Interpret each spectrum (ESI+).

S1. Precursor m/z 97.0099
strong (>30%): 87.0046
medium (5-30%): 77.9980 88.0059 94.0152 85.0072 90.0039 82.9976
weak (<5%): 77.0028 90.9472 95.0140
Best ion formula, uncertain: C2H3F2O2+. Much of the strong signal is not assigned to this ion. Retention 888 s.

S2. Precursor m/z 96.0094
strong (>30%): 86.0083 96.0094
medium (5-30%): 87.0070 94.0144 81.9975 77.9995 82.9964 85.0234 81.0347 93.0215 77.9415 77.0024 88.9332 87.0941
Mass differences fit H2O to 77.9995. Formula: undetermined. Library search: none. Retention 893 s.

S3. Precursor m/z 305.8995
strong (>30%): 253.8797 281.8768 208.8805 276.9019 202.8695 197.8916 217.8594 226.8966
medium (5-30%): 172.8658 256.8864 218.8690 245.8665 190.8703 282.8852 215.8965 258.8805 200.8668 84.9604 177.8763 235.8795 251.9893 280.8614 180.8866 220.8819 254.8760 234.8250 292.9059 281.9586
Reads as inorganic or metal-containing ion. Retention 897 s.

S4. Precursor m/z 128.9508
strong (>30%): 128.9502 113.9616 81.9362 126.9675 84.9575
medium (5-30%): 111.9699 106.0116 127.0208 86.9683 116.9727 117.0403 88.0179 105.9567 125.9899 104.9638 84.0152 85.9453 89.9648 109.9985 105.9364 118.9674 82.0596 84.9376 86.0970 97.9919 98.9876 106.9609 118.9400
Reads as inorganic or metal-containing ion. Retention 897 s.

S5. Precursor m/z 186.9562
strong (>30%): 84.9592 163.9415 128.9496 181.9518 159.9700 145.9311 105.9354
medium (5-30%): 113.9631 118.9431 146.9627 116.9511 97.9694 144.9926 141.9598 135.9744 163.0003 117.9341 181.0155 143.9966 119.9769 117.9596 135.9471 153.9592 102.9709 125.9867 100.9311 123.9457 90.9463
Reads as inorganic or metal-containing ion. Retention 895 s.

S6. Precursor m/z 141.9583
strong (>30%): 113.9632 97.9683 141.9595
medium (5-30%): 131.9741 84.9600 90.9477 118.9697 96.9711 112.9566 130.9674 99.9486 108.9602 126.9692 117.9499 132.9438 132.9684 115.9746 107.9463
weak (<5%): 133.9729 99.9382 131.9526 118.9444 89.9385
Reads as inorganic or metal-containing ion. Retention 889 s.

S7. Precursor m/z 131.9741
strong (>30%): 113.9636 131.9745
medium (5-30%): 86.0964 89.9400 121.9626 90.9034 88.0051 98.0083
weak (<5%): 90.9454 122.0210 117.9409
Reads as inorganic or metal-containing ion. Retention 893 s.

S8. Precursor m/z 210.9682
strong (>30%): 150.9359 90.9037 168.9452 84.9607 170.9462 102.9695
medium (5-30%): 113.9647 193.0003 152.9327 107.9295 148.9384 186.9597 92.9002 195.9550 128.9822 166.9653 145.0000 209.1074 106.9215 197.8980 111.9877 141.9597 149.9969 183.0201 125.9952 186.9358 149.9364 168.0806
Reads as inorganic or metal-containing ion. Retention 898 s.

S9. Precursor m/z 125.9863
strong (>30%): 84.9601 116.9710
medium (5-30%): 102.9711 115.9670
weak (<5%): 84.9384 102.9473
Reads as inorganic or metal-containing ion. Retention 886 s.

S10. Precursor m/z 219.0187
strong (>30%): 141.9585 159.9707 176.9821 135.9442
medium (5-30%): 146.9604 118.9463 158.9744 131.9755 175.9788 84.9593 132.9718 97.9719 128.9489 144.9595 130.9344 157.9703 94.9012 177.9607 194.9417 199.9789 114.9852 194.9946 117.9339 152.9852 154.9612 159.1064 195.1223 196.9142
Reads as inorganic or metal-containing ion. Retention 898 s.

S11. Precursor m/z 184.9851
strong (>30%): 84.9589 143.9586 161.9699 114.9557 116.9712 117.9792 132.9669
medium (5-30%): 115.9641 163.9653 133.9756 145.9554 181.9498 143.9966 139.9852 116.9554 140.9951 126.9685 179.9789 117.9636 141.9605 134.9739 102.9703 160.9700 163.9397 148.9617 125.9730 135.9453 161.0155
Reads as inorganic or metal-containing ion. Retention 887 s.

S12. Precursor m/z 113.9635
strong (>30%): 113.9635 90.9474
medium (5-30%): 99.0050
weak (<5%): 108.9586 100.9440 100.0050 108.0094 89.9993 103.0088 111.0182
Reads as inorganic or metal-containing ion. Retention 888 s.

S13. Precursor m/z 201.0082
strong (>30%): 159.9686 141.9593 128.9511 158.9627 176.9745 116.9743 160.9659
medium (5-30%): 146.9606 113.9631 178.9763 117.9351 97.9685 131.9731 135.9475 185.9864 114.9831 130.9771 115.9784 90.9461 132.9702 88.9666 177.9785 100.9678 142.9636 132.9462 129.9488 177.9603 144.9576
Reads as inorganic or metal-containing ion. Retention 896 s.

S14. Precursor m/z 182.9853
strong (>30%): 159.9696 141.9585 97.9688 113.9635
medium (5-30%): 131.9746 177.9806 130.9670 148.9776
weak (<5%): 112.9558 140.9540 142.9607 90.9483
Reads as inorganic or metal-containing ion. Retention 892 s.

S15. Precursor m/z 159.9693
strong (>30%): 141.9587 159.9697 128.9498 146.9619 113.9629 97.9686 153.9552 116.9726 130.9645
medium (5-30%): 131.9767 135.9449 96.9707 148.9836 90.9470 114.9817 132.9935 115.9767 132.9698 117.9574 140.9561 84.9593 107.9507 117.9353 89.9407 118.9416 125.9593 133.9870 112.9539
Reads as inorganic or metal-containing ion. Retention 892 s.

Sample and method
Source: Homo sapiens
MS platform: maXis 4G
Preparation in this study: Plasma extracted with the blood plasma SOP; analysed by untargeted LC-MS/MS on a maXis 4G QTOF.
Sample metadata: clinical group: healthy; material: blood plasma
Study: Nobel twin study blood plasma
